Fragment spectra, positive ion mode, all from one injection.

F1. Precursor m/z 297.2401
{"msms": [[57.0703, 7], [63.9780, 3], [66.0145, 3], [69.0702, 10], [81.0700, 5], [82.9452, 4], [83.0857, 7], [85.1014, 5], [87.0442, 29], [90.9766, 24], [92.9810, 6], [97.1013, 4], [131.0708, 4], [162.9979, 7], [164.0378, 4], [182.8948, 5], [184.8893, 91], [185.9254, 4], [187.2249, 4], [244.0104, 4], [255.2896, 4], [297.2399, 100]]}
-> Composition C16H34NaO3+; not identified further. Another ion of the same compound would help confirm this. tR 7.0 min.

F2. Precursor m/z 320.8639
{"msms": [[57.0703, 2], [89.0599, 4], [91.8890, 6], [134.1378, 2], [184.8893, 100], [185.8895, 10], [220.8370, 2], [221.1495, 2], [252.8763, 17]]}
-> Reads as inorganic or metal-containing ion. Estimated probability 0.80. tR 6.9 min.

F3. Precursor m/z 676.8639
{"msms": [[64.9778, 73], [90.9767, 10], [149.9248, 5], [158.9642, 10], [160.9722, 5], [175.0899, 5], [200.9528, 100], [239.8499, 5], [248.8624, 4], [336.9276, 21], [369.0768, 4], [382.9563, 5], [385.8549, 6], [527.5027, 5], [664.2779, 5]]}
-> Reads as inorganic or metal-containing ion. Estimated probability 0.80. tR 7.0 min.

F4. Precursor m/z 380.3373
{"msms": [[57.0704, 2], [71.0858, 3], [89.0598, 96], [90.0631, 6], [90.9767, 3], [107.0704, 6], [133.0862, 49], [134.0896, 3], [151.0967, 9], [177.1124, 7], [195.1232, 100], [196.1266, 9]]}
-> Tentatively 3,6,9,12-Tetraoxatetracosan-1-ol, CCCCCCCCCCCCOCCOCCOCCOCCO or a related isomer (C20H42O5, [M+NH4]+). Estimated probability 0.69. tR 6.9 min.
Candidates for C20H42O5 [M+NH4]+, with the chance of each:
3,6,9,12-Tetraoxatetracosan-1-ol, CCCCCCCCCCCCOCCOCCOCCOCCO (69%)
2-[2-[2-(2-dodecan-2-yloxyethoxy)ethoxy]ethoxy]ethanol, CCCCCCCCCCC(C)OCCOCCOCCOCCO (9%)
2-[2-[2-(2-dodecan-3-yloxyethoxy)ethoxy]ethoxy]ethanol, CCCCCCCCCC(CC)OCCOCCOCCOCCO (6%)
not listed (16%)
Annotated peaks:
195.1232 C8H19O5+
151.0967 C6H15O4+
107.0704 C4H11O3+

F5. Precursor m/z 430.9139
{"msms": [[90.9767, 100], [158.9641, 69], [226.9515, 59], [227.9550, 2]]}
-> Probably not a sample metabolite as such: salt cluster ion, C6H6O12Na7+. Estimated probability 0.84. tR 7.0 min.

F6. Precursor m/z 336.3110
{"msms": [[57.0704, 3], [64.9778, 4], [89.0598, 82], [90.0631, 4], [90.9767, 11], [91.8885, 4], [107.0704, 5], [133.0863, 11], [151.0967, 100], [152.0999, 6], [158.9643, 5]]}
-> [M+NH4]+ of C18H38O4; probably Triethylene Glycol Monododecyl Ether, CCCCCCCCCCCCOCCOCCOCCO or a near isomer. Estimated probability 0.78. tR 6.9 min.
Candidates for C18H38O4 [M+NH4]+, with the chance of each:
Triethylene Glycol Monododecyl Ether, CCCCCCCCCCCCOCCOCCOCCO (78%)
2-[2-(2-dodecan-2-yloxyethoxy)ethoxy]ethanol, CCCCCCCCCCC(C)OCCOCCOCCO (5%)
2-[2-(2-dodecan-3-yloxyethoxy)ethoxy]ethanol, CCCCCCCCCC(CC)OCCOCCOCCO (4%)
not listed (13%)
Annotated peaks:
151.0967 C6H15O4+
107.0704 C4H11O3+

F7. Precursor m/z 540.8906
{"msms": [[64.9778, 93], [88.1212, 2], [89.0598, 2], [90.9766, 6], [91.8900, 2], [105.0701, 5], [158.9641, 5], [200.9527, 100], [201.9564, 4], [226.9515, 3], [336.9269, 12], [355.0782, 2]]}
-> Reads as inorganic or metal-containing ion. Estimated probability 0.80. tR 7.0 min.

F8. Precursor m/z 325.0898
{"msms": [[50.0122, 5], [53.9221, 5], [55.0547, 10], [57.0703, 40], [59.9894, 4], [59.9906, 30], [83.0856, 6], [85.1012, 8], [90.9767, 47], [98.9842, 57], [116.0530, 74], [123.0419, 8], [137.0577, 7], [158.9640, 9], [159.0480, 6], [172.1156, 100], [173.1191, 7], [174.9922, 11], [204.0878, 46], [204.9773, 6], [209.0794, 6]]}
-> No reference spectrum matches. Formula: undetermined. Small ions: 85.1012 C6H13+, 83.0856 C6H11+, 57.0703 C4H9+, 55.0547 C4H7+. tR 7.0 min.

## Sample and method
Mass spectrometer: Q Exactive
Study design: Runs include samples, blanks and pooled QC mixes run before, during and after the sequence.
Data set: Laboratory UC Berkeley Metabolomics
